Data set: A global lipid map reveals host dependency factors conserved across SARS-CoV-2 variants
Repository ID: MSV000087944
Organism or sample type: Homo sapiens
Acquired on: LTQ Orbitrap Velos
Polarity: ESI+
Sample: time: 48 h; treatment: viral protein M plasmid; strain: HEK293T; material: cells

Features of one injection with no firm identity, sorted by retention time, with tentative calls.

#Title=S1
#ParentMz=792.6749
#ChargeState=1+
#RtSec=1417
252.270: 1396 (C17H34N+)
264.270: 9999 (C18H34N+)
265.273: 1120
282.281: 1428 (C18H36NO+)
614.627: 363
Call: Likely the lipid HexCer 42:2;O2 (C48H91NO8, [M+H-H2O]+).

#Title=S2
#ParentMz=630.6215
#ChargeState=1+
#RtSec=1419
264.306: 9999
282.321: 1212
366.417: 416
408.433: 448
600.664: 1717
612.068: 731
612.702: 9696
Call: Likely inorganic or metal-containing ion.

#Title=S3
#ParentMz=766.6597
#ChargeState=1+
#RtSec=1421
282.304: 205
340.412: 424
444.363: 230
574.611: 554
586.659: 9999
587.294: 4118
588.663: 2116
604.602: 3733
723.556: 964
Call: Ion formula C46H88NO7+; adduct and structure open. A better scan would help confirm this.
